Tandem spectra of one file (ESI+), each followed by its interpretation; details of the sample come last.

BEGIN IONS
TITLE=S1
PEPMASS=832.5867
184.0749 100 C5H15NO4P+
832.5811 38 C48H83NO8P+ precursor
651.5324 22 C36H76O7P+ loss of C12H7NO
146.9815 11
649.5140 11
830.5629 8
185.0790 6
773.5216 5
86.0961 5 C5H12N+
125.0026 4
284.0033 4
828.5493 4
829.5987 4
123.0932 4
143.0892 4
774.5081 3
653.5425 3
830.6551 3
186.0786 3
293.9758 3
359.2261 2
463.2061 2
772.4844 2
END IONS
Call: Likely formula C48H82NO8P ([M+H]+, ion C48H83NO8P+). Likely class: Glycerophospholipids. This scan alone may not settle the call. (p = 0.77). RT 11.3 min.

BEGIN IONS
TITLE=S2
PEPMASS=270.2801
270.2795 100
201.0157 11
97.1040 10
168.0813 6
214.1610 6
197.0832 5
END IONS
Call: Best ion formula, uncertain: C17H36NO+. RT 11.3 min.

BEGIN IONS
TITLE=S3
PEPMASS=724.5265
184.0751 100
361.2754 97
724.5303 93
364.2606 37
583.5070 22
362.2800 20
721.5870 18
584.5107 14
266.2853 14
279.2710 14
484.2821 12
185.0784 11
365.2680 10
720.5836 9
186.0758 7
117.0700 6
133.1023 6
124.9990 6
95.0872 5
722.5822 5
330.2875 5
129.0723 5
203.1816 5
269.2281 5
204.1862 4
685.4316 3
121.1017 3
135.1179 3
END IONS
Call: The ion is C41H75NO7P+. This scan alone may not settle the call. RT 11.5 min.

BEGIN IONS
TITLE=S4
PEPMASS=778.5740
184.0746 100 C5H15NO4P+
778.5745 26 C45H81NO7P+ precursor
387.2901 18 C25H39O3+
637.5568 9 C43H73O3+ loss of C2H8NO4P
361.2746 8 C23H37O3+
388.2895 7
185.0777 6
639.5746 6 C43H75O3+ loss of C2H6NO4P
638.5569 5
392.2908 5
775.5336 5
124.9996 4 C2H6O4P+
775.5978 4
774.5249 4
389.3011 4
774.6019 4
776.5526 3
186.0784 3
418.3008 3
776.6051 3
146.9819 2
693.9908 2
86.0990 2
END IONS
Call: Best ion formula, uncertain: C45H81NO7P+. Likely class: Glycerophospholipids. (p = 0.82). RT 11.9 min.

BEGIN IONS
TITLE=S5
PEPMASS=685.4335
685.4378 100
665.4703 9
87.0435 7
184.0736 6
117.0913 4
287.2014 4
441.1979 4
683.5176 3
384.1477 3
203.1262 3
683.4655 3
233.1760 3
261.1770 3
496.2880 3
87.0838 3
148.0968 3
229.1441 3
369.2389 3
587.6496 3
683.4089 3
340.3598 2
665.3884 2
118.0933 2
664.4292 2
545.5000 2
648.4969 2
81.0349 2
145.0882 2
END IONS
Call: Low-mass fragments fit 148.0968 C6H14NO3+, 117.0913 C6H13O2+. RT 11.9 min.

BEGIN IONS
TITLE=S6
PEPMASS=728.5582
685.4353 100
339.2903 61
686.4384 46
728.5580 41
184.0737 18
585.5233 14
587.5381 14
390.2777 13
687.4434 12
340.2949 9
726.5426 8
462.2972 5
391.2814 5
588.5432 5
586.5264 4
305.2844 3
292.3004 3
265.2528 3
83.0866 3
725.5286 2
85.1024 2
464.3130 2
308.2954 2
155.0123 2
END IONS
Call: Best ion formula, uncertain: C41H79NO7P+. RT 12.1 min.

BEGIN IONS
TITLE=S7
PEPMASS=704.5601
184.0744 100 C5H15NO4P+
563.5412 36 C37H71O3+ loss of C2H8NO4P
704.5635 24 C39H79NO7P+ precursor
564.5446 17
702.5491 8
339.2917 7 C21H39O3+
561.5312 4
701.5514 4
185.0795 4
157.1231 3
125.0016 3
562.5382 2
565.5460 2
END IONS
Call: Best ion formula, uncertain: C39H79NO7P+. Likely class: Glycerophospholipids. (p = 0.87). RT 12.5 min.

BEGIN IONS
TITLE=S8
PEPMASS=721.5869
184.0743 100 C5H15NO4P+
721.5848 14 C39H82N2O7P+ precursor
718.5724 11
185.0779 9
719.5798 6
124.9990 5 C4HN2O3+
117.0923 2
END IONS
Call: Likely formula C39H81N2O7P ([M+H]+, ion C39H82N2O7P+). (p = 0.83). RT 12.7 min.

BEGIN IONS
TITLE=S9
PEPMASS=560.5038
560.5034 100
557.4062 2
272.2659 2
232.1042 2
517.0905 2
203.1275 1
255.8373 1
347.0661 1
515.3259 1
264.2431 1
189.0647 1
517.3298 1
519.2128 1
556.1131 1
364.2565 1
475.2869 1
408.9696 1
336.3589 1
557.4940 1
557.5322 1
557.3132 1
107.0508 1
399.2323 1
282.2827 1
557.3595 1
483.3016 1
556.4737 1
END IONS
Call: The ion is C34H67NNaO3+. Another ion of the same compound would help confirm this. RT 12.7 min.

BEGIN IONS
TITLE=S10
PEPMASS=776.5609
146.9828 100
184.0741 95 C5H15NO4P+
597.4858 44 C32H70O7P+ loss of C13H9N
721.4764 43
776.5609 41 C45H79NO7P+ precursor
385.2741 34
723.4903 23
599.4998 20
575.5073 19 C37H67O4+
577.5168 16
86.0970 16 C5H12N+
598.4919 11
392.2906 11
722.4875 10
773.5985 10
185.0777 9
774.6082 9
121.1006 8
772.5923 7
635.5435 7 C43H71O3+ loss of C2H8NO4P
393.3016 7 C24H41O4+
386.2758 6
164.9919 6
465.2379 5
478.3324 5 C24H49NO6P+
576.5089 5
387.2884 4
125.0017 4
END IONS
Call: Best ion formula, uncertain: C45H79NO7P+. The call may need more than this one scan. (p = 0.76). RT 13.1 min.

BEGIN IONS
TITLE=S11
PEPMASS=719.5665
184.0738 100 C5H15NO4P+
719.5700 33 C39H80N2O7P+ precursor
577.5193 11
359.2587 5 C23H35O3+
578.5254 5
185.0759 5
125.0000 5 C2H6O4P+
86.0973 3
364.2598 3
END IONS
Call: Likely formula C39H79N2O7P ([M+H]+, ion C39H80N2O7P+). (p = 0.90). RT 13.2 min.

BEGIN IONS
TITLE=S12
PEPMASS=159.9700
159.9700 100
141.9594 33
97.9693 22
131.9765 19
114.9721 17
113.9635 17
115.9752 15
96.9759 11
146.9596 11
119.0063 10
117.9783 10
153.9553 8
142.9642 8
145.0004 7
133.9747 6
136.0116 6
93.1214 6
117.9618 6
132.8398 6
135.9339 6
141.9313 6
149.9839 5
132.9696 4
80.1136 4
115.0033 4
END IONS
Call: Best ion formula, uncertain: C4H2NO4S+. RT 13.4 min.

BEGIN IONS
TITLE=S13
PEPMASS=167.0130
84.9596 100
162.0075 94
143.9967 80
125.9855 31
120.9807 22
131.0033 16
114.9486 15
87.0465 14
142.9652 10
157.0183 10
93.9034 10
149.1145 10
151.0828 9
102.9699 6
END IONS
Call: Reads as inorganic or metal-containing ion. (p = 0.80). RT 13.9 min.

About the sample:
Organism or sample type: Mus musculus
MS platform: Bruker impact HD (Q-TOF)
Material: colon
Time: embryonic day 17.5
Study: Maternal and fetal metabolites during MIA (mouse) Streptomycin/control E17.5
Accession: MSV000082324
